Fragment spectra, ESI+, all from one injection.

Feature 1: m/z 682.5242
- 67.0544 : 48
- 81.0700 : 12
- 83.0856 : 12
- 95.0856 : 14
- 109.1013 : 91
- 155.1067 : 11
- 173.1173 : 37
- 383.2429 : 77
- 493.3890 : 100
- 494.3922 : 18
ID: Ion formula probably C39H72NO8+. RT 9.9 min.
Peaks: 67.0544: C5H7+ | 81.0700: C6H9+ | 83.0856: C6H11+ | 95.0856: C7H11+ | 109.1013: C8H13+ | 155.1067: C9H15O2+ | 173.1173: C9H17O3+ | 383.2429: C21H35O6+ | 493.3890: C30H53O5+

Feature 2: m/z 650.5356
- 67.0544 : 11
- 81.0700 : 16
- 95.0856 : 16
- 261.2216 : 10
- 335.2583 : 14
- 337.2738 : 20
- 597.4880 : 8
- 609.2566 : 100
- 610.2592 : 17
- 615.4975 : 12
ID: Composition C39H72NO6+; not identified further. Much of the strong signal is not assigned to this ion. RT 9.9 min.

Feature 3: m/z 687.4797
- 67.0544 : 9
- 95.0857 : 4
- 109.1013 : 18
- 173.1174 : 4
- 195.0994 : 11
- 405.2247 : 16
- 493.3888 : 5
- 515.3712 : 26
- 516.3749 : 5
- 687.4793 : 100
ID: Ion formula probably C39H68NaO8+. RT 9.9 min.
Peaks: 67.0544: C5H7+ | 95.0857: C7H11+ | 109.1013: C8H13+ | 173.1174: C9H17O3+ | 195.0994: C9H16NaO3+ | 405.2247: C21H34NaO6+ | 493.3888: C30H53O5+ | 515.3712: C30H52NaO5+ | 687.4793: precursor

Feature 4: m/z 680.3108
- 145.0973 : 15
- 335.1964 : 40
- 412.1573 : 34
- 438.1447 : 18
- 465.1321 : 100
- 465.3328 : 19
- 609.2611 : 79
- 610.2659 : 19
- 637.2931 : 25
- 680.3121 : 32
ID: Low-mass fragments fit 145.0973 C6H13N2O2+. No formula scored well. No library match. RT 9.9 min.

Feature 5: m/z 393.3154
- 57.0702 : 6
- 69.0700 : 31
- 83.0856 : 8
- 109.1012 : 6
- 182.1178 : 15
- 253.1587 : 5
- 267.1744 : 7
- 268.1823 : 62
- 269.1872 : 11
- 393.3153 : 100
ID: Tentatively Ergosta-4,6,8(14),22-tetraen-3-one, CC(C)C(C)C=CC(C)C1CCC2=C3C=CC4=CC(=O)CCC4(C)C3CCC21C (C28H40O, [M+H]+). (p = 0.67). RT 10.0 min.
Ranked candidates for C28H40O [M+H]+: Ergosta-4,6,8(14),22-tetraen-3-one, CC(C)C(C)C=CC(C)C1CCC2=C3C=CC4=CC(=O)CCC4(C)C3CCC21C (0.67) | something else (0.33)
Peaks: 57.0702: C4H9+ | 69.0700: C5H9+ | 83.0856: C6H11+ | 109.1012: C8H13+ | 253.1587: C18H21O+ | 267.1744: C19H23O+ | 268.1823: C19H24O+• | 393.3153: precursor

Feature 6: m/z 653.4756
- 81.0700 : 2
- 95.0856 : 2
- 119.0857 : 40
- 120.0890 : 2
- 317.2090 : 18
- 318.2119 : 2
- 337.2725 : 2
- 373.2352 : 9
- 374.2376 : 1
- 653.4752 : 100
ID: Ion formula probably C39H66NaO6+. RT 10.0 min.
Peaks: 81.0700: C6H9+ | 95.0856: C7H11+ | 119.0857: C9H11+ | 317.2090: C18H30NaO3+ | 337.2725: C19H38NaO3+ | 373.2352: C21H34NaO4+ | 653.4752: precursor

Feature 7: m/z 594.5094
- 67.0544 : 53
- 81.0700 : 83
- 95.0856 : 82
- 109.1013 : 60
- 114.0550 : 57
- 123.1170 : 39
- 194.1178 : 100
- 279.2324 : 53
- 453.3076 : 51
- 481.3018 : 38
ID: Ion formula probably C36H68NO5+. (p = 0.88). RT 10.0 min.
Peaks: 67.0544: C5H7+ | 81.0700: C6H9+ | 95.0856: C7H11+ | 109.1013: C8H13+ | 123.1170: C9H15+ | 194.1178: C11H16NO2+ | 279.2324: C18H31O2+

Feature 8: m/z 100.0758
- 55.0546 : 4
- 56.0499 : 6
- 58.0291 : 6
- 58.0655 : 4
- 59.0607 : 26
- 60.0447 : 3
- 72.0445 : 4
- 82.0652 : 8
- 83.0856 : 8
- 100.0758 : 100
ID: Composition C5H10NO+; not identified further. (p = 0.99). RT 10.0 min.
Peaks: 55.0546: C4H7+ | 56.0499: C3H6N+ | 58.0291: C2H4NO+ | 58.0655: C3H8N+ | 60.0447: C2H6NO+ | 72.0445: C3H6NO+ | 82.0652: C5H8N+ | 100.0758: precursor

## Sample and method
MS platform: Q Exactive
Study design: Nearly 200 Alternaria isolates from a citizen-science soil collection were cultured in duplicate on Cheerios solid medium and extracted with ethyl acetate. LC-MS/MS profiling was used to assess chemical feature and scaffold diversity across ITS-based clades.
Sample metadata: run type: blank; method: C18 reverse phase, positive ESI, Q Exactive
Project: Chemical and Genetic Fungal Diversity
